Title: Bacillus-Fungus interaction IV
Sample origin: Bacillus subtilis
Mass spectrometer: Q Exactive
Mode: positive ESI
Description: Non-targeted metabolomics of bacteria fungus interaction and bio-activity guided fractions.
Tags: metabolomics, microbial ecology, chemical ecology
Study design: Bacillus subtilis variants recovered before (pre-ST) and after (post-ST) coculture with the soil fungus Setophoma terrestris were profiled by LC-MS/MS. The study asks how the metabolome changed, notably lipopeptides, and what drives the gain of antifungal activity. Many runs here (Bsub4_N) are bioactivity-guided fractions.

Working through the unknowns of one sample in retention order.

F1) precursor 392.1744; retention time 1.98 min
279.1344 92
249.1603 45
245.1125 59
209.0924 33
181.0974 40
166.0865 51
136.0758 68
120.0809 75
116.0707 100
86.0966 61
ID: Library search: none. No formula scored well. Small ions: 136.0758 C8H10NO+, 120.0809 C8H10N+, 116.0707 C5H10NO2+, 86.0966 C5H12N+. Possible markers: 136.0758 (tyrosine immonium), 120.0809 (phenylalanine immonium), 86.0966 (leucine or isoleucine immonium).

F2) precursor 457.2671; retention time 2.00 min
240.1204 5
231.0978 100 C9H15N2O5+
199.1805 11 C11H23N2O+
86.0966 21 C5H12N+
ID: Best ion formula, uncertain: C21H37N4O7+. A better scan would help confirm this. (p = 0.67)

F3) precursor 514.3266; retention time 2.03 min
448.3230 7
312.2289 7 C16H30N3O3+
302.1725 9
240.9462 7
215.1391 7 C10H19N2O3+
213.1602 35 C11H21N2O2+
203.1030 100 C8H15N2O4+
187.1080 30 C8H15N2O3+
185.1654 40 C10H21N2O+
86.0966 29 C5H12N+
ID: Likely formula C24H43N5O7 ([M+H]+, ion C24H44N5O7+). (p = 0.71)

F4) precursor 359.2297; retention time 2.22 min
246.1452 11 C10H20N3O4+
229.1189 6 C10H17N2O4+
228.1350 29 C10H18N3O3+
200.1396 79 C9H18N3O2+
183.1130 21 C9H15N2O2+
155.1182 19 C8H15N2O+
141.1024 14 C7H13N2O+
140.0683 9
132.1022 7 C6H14NO2+
86.0966 100 C5H12N+
ID: [M+H]+ of C16H30N4O5; a weak lead is Asn-Leu-Ile, CCC(C)C(NC(=O)C(CC(C)C)NC(=O)C(N)CC(N)=O)C(=O)O or something close to it. Class: Polypeptides. (p = 0.52)

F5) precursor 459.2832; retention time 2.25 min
243.1346 43 C11H19N2O4+
229.1187 15 C10H17N2O4+
217.1553 36 C10H21N2O3+
215.1394 100 C10H19N2O3+
201.1236 11 C9H17N2O3+
197.1285 23 C10H17N2O2+
171.1494 9 C9H19N2O+
129.0661 9 C5H9N2O2+
118.0865 10 C5H12NO2+
86.0966 54 C5H12N+
ID: Likely formula C21H38N4O7 ([M+H]+, ion C21H39N4O7+). (p = 0.84)

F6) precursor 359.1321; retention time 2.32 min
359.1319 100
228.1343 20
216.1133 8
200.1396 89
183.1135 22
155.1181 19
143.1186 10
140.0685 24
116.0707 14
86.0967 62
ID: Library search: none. No formula scored well. Small ions: 155.1181 C8H15N2O+, 143.1186 C7H15N2O+, 116.0707 C5H10NO2+, 86.0967 C5H12N+. Possible markers: 86.0967 (leucine or isoleucine immonium).

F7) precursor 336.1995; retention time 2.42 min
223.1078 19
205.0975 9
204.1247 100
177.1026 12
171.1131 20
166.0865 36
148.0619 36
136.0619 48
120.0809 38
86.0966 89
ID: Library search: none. No formula scored well. Small ions: 171.1131 C8H15N2O2+, 136.0619 C5H6N5+, 120.0809 C8H10N+, 86.0966 C5H12N+. Possible markers: 136.0619 (protonated adenine), 120.0809 (phenylalanine immonium), 86.0966 (leucine or isoleucine immonium).

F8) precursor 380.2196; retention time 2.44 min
267.1338 32 C13H19N2O4+
249.1241 5 C13H17N2O3+
215.1395 42 C10H19N2O3+
187.1444 51 C9H19N2O2+
169.1348 5
166.0863 30 C9H12NO2+
142.1230 27 C8H16NO+
120.0811 24 C8H10N+
86.0967 100 C5H12N+
ID: [M+H]+ of C19H29N3O5; a weak lead is Ile-Thr-Phe, CCC(C)C(N)C(=O)NC(C(=O)NC(Cc1ccccc1)C(=O)O)C(C)O or something close to it. Class: Polypeptides. (p = 0.57).
Structure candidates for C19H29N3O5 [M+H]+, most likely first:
  Ile-Thr-Phe, CCC(C)C(N)C(=O)NC(C(=O)NC(Cc1ccccc1)C(=O)O)C(C)O (57%)
  Leu-Thr-Phe, CC(C)CC(N)C(=O)NC(C(=O)NC(Cc1ccccc1)C(=O)O)C(C)O (8%)
  not listed (35%)

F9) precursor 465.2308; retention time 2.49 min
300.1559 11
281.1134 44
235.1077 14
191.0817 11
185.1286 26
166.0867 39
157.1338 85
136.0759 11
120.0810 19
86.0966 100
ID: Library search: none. No formula scored well. Small ions: 157.1338 C8H17N2O+, 136.0759 C8H10NO+, 120.0810 C8H10N+, 86.0966 C5H12N+. Possible markers: 120.0810 (phenylalanine immonium), 86.0966 (leucine or isoleucine immonium).

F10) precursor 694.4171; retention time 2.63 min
478.3025 9
450.3074 6
427.2549 27 C20H35N4O6+
268.1659 6 C13H22N3O3+
250.1557 6 C13H20N3O2+
217.1187 100 C9H17N2O4+
211.1446 10 C11H19N2O2+
183.1496 21 C10H19N2O+
155.0816 25 C7H11N2O2+
127.0870 15 C6H11N2O+
ID: Best ion formula, uncertain: C33H56N7O9+. (p = 0.63)

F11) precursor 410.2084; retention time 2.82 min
410.2097 16 precursor
313.1550 21 C18H21N2O3+ (C5H7NO lost)
263.1387 15 C14H19N2O3+
245.1289 41 C14H17N2O2+
217.1338 100 C13H17N2O+
169.1339 10 C9H17N2O+
166.0864 13 C9H12NO2+
129.1019 4 C6H13N2O+
120.0809 68 C8H10N+
86.0964 5 C5H12N+
ID: [M+H]+ of C23H27N3O4; a weak lead is Pro-Phe-Phe, O=C(O)C(Cc1ccccc1)NC(=O)C(Cc1ccccc1)NC(=O)C1CCCN1 or something close to it. Class: Carboxylic acids and derivatives. (p = 0.68).
Structure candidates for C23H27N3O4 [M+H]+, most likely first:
  Pro-Phe-Phe, O=C(O)C(Cc1ccccc1)NC(=O)C(Cc1ccccc1)NC(=O)C1CCCN1 (68%)
  not listed (32%)

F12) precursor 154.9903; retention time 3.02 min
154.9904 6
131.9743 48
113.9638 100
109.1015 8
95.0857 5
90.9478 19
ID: Likely iron adduct ion: FeC4H7N2O+. (p = 0.92)

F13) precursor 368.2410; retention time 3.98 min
368.2413 100 precursor
358.1817 3
350.2304 53 C18H33NNaO4+ (H2O lost)
332.2171 5
222.1267 3
128.0316 12 C3H7NNaO3+
118.0862 3 C5H12NO2+
104.0705 3 C4H10NO2+
103.0978 2
ID: Best ion formula, uncertain: C18H35NNaO5+. (p = 0.70).
Structure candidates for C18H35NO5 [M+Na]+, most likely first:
  CCCCCCCCCCCCC(O)CC(=O)NC(CO)C(=O)O (in silico) (10%)
  not listed (90%)

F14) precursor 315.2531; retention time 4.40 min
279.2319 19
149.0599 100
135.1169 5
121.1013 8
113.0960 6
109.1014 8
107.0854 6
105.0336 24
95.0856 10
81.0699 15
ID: Ion formula C18H35O4+; adduct and structure open.

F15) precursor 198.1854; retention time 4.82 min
198.1854 100 precursor
181.1590 2 C12H21O+ (NH3 lost)
163.1485 3 C12H19+ (H2O + NH3 lost)
121.1012 1 C9H13+ (C3H11NO lost)
115.9641 2
97.1013 2 C7H13+
91.9040 1
91.0543 13 C7H7+
86.0602 13 C4H8NO+
83.0857 3 C6H11+
ID: Tentatively the lipid FA 11:1 amide of methylamine (C12H23NO, [M+H]+). (p = 0.50)

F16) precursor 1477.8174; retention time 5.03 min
249.1601 18 C14H21N2O2+
226.1190 63 C10H16N3O3+
198.1240 18 C9H16N3O2+
141.1024 12 C7H13N2O+
136.0758 38 C8H10NO+
115.0867 100 C5H11N2O+
102.0552 24 C4H8NO2+
101.0712 13 C4H9N2O+
86.0967 34 C5H12N+
84.0447 40 C4H6NO+
ID: Likely formula C73H112N12O20 ([M+H]+, ion C73H113N12O20+). Class: Peptidomimetics. (p = 0.98).
Structure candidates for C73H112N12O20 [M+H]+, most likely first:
  CCC(C)CCCCCCCCCCC(O)CC(=O)NC(CCC(=O)O)C(=O)NC(CCCN)C(=O)NC1Cc2ccc(cc2)OC(=O)C(C(C)CC)NC(=O)C(Cc2ccc(O)cc2)NC(=O)C(CCC(N)=O)NC(=O)C2CCCN2C(=O)C(C)NC(=O)C(CCC(=O)O)NC(=O)C(C(C)O)NC1=O (30%)
  CCCCCCCCCCCCCCC(O)CC(=O)NC(CCC(=O)O)C(=O)NC(CCCN)C(=O)NC1Cc2ccc(cc2)OC(=O)C(C(C)CC)NC(=O)C(Cc2ccc(O)cc2)NC(=O)C(CCC(N)=O)NC(=O)C2CCCN2C(=O)C(C)NC(=O)C(CCC(=O)O)NC(=O)C(C(C)O)NC1=O (7%)
  SNA-60-367-4, CCC1NC(=O)C(CCC(=O)O)NC(=O)C(C(C)O)NC(=O)C(NC(=O)C(CCCN)NC(=O)C(CCC(=O)O)NC(=O)CC(O)CCCCCCCCCCC(C)C)Cc2ccc(cc2)OC(=O)C(C(C)CC)NC(=O)C(Cc2ccc(O)cc2)NC(=O)C(CCC(N)=O)NC(=O)C2CCCN2C1=O (6%)
  CCC(C)C1NC(=O)C(Cc2ccc(O)cc2)NC(=O)C(CCC(N)=O)NC(=O)C2CCCN2C(=O)C(C)NC(=O)C(CCC(=O)O)NC(=O)C(C(C)O)NC(=O)C(NC(=O)C(CCCN)NC(=O)C(CCC(=O)O)NC(=O)CC(O)CCCCCCCCCCCC(C)C)Cc2ccc(cc2)OC1=O (in silico) (5%)
  not listed (52%)

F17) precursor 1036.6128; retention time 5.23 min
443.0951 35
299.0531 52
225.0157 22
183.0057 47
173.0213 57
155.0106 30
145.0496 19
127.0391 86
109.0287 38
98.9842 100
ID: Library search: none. No formula scored well. Small ions: 127.0391 C6H7O3+, 109.0287 C6H5O2+.

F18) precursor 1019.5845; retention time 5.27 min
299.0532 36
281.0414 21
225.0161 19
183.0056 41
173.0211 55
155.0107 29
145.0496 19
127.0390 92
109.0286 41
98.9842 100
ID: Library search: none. No formula scored well. Small ions: 127.0390 C6H7O3+, 109.0286 C6H5O2+.

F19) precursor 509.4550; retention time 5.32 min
509.4567 100 precursor
137.1326 9 C10H17+
123.1169 15 C9H15+
111.1169 14 C8H15+
109.1013 23 C8H13+
97.1012 17 C7H13+
95.0856 38 C7H11+
85.1013 14 C6H13+
83.0857 16 C6H11+
81.0702 31 C6H9+
ID: Best ion formula, uncertain: C32H61O4+. (p = 0.81)

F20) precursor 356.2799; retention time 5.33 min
356.2802 12 precursor
135.1169 6 C10H15+
121.1012 8 C9H13+
120.0657 100 C4H10NO3+
102.0551 37 C4H8NO2+
81.0702 5 C6H9+
ID: Probably FA 16:1 amide of threonine, C20H37NO4, as [M+H]+. (p = 0.72)

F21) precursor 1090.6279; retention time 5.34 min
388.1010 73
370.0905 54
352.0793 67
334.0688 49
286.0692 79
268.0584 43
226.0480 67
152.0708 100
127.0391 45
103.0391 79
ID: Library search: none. No formula scored well. Small ions: 152.0708 C8H10NO2+, 127.0391 C6H7O3+, 103.0391 C4H7O3+.

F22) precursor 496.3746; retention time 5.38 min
115.0866 100 C5H11N2O+
102.0550 18 C4H8NO2+
84.0446 10 C4H6NO+
ID: Best ion formula, uncertain: C27H50N3O5+. (p = 0.62)

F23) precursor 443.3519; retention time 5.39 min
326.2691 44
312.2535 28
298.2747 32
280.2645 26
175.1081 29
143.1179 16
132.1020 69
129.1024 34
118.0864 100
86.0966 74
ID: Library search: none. No formula scored well. Small ions: 143.1179 C7H15N2O+, 132.1020 C6H14NO2+, 129.1024 C6H13N2O+, 118.0864 C5H12NO2+, 86.0966 C5H12N+. Possible markers: 86.0966 (leucine or isoleucine immonium).

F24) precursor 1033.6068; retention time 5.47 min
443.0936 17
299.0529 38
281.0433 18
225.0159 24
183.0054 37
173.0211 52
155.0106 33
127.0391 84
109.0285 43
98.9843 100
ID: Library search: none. No formula scored well. Small ions: 127.0391 C6H7O3+, 109.0285 C6H5O2+.

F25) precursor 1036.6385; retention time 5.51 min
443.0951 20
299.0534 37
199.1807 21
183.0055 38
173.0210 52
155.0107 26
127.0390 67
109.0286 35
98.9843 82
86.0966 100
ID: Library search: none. No formula scored well. Small ions: 127.0390 C6H7O3+, 109.0286 C6H5O2+, 86.0966 C5H12N+. Possible markers: 86.0966 (leucine or isoleucine immonium).

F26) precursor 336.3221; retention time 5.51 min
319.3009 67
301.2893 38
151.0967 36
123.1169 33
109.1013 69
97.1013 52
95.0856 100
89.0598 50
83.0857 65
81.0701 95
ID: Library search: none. No formula scored well. Small ions: 123.1169 C9H15+, 109.1013 C8H13+, 97.1013 C7H13+, 95.0856 C7H11+, 89.0598 C4H9O2+, 83.0857 C6H11+, 81.0701 C6H9+. Possible markers: 89.0598 (polyethylene glycol unit).

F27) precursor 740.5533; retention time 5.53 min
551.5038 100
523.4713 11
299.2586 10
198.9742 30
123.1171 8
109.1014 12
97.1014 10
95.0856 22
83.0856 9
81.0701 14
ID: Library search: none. No formula scored well. Small ions: 123.1171 C9H15+, 109.1014 C8H13+, 97.1014 C7H13+, 95.0856 C7H11+, 83.0856 C6H11+, 81.0701 C6H9+.

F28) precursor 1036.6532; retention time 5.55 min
443.0946 32
299.0528 71 C12H7N6O4+
281.0426 28
183.0053 47
173.0211 67
155.0107 35
127.0390 99 C6H7O3+
109.0285 44 C6H5O2+
98.9843 100
86.0965 41 C5H12N+
ID: Likely formula C52H89N7O14 ([M+H]+, ion C52H90N7O14+). A better scan would help confirm this. (p = 0.74)

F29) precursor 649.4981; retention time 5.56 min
649.4999 23 precursor
187.0756 100 C12H11O2+
149.1326 35 C11H17+
135.1168 25 C10H15+
123.1168 29 C9H15+
121.1014 30 C9H13+
109.1014 46 C8H13+
107.0856 20 C8H11+
95.0856 64 C7H11+
81.0701 54 C6H9+
ID: [M+H]+ of C46H64O2; a weak lead is menaquinone-7, CC(C)=CCCC(C)=CCCC(C)=CCCC(C)=CCCC(C)=CCCC(C)=CCCC(C)=CCC1=C(C)C(=O)c2ccccc2C1=O or something close to it. Class: Prenol lipids. (p = 0.52).
Structure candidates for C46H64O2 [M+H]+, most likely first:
  menaquinone-7, CC(C)=CCCC(C)=CCCC(C)=CCCC(C)=CCCC(C)=CCCC(C)=CCCC(C)=CCC1=C(C)C(=O)c2ccccc2C1=O (42%)
  CC=C(CCC=C(C)CCC=C(C)CCC=C(C)CCC=C(C)CCC=C(C)CCC=C(C)C)CC1=C(C)C(=O)c2ccccc2C1=O (5%)
  CC(C)=CCCC(C)=CCCC(C)=CCCC(C)=CC(CC=C(C)CCC=C(C)CCC=C(C)C)C1=C(C)C(=O)c2ccccc2C1=O (5%)
  not listed (48%)

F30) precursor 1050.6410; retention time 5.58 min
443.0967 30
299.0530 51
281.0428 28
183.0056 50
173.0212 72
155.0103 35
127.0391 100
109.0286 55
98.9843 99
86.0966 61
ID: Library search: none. No formula scored well. Small ions: 127.0391 C6H7O3+, 109.0286 C6H5O2+, 86.0966 C5H12N+. Possible markers: 86.0966 (leucine or isoleucine immonium).
